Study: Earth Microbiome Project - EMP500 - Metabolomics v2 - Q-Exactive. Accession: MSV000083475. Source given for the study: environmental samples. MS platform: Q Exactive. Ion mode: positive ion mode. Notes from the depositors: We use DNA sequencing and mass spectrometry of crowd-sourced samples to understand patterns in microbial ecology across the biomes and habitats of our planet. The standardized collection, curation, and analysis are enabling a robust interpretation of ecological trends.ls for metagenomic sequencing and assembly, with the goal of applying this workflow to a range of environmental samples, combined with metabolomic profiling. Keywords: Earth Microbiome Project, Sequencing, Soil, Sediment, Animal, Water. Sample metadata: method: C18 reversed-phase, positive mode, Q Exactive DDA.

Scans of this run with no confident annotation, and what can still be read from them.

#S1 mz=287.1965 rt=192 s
'160.133': 100 (C8H18NO2+ loss of C6H9NO2); '86.096': 68 (C5H12N+); '186.149': 46 (C10H20NO2+ loss of C4H7NO2)
'58.066': 33 (C3H8N+); '213.159': 30 (C11H21N2O2+ loss of C3H6O2); '84.044': 29 (C4H6NO+)
'287.197': 23 (precursor); '100.076': 16 (C5H10NO+ loss of C9H17NO3); '175.086': 12
'56.050': 11 (C3H6N+); '169.133': 11 (C9H17N2O+ loss of C5H10O3); '112.112': 8 (C7H14N+ loss of C7H13NO4)
'241.154': 8 (C12H21N2O3+ loss of C2H6O); '84.081': 7 (C5H10N+); '130.086': 7 (C6H12NO2+ loss of C8H15NO2)
'228.903': 7; '185.809': 7; '184.903': 6
'215.919': 6; '156.182': 6
Assignment: Tentative composition C14H27N2O4+.

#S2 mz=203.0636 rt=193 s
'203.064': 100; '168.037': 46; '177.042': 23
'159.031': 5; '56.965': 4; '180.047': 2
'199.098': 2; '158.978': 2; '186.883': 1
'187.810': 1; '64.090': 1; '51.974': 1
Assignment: Tentative composition C11H11N2S+. A better scan would help confirm this.

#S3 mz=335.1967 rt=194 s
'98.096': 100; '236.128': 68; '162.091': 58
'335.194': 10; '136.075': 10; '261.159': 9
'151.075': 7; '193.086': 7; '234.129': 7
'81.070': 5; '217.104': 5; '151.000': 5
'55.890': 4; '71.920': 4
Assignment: Formula candidates: C18H27N2O4+, score 0.70. Top candidate: [M+H]+ of C18H26N2O4. Assuming C18H27N2O4+: assigned ions: 261.159 C15H21N2O2+, 236.128 C13H18NO3+, 193.086 C11H13O3+, 162.091 C10H12NO+, 151.075 C9H11O2+, 136.075 C8H10NO+, 98.096 C6H12N+, 81.070 C6H9+.

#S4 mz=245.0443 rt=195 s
'245.044': 100 (precursor); '183.044': 21 (C12H7O2+ loss of CH2O3); '227.034': 10 (C13H7O4+ loss of H2O)
'155.049': 10 (C11H7O+ loss of C2H2O4); '201.054': 8 (C12H9O3+ loss of CO2); '218.082': 5
'172.087': 3; '173.059': 2 (C11H9O2+ loss of C2O3); '174.092': 2
'202.097': 2; '173.091': 2; '144.081': 2
'199.038': 1 (C12H7O3+ loss of CH2O2); '117.070': 1
Assignment: Tentatively Urolithin C, O=c1oc2cc(O)ccc2c2cc(O)c(O)cc12 (C13H8O5, [M+H]+).
Chance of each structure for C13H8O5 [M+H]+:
  0.50 Urolithin C, O=c1oc2cc(O)ccc2c2cc(O)c(O)cc12
  0.07 4,9,10-trihydroxybenzo[c]chromen-6-one, O=c1oc2c(O)cccc2c2c(O)c(O)ccc12
  0.43 none of these

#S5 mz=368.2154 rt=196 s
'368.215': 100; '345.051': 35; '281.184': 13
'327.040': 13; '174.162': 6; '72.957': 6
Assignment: Ion formula C16H31N3NaO5+; adduct and structure open. Another ion of the same compound would help confirm this.

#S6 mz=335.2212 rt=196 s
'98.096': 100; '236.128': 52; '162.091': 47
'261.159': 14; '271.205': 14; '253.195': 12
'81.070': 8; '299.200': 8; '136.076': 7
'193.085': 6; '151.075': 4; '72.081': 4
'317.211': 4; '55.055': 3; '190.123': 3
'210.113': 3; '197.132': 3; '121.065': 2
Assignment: Tentative composition C20H31O4+. Some main peaks are unassigned, so the spectrum may be mixed.

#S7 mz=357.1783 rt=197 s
'357.179': 100 (precursor); '216.123': 17 (C10H18NO4+ loss of C8H8NNa); '250.154': 17
'143.094': 16; '293.147': 11 (C13H22N2NaO4+ loss of C5H4); '159.065': 9 (C7H11O4+ loss of C11H15N2Na)
'202.108': 9 (C9H16NO4+ loss of C9H10NNa); '123.117': 9 (C9H15+); '81.070': 5 (C6H9+)
'249.019': 5; '66.899': 5
Assignment: C18H26N2NaO4+; most likely C18H26N2O4 as [M+Na]+. No structure assigned.
Chance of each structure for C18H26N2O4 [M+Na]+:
  0.15 Proglumide, CCCN(CCC)C(=O)C(CCC(=O)O)NC(=O)c1ccccc1
  0.85 none of these

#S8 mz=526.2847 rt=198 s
'428.316': 100 (C27H42NO3+ loss of H2O4S); '526.280': 48 (precursor); '446.326': 13 (C27H44NO4+ loss of SO3)
'266.772': 6; '102.091': 5 (C5H12NO+); '93.035': 5
'266.180': 5; '148.855': 4; '54.028': 4
Assignment: Tentative composition C27H44NO7S+. Likely class: Steroids and steroid derivatives.
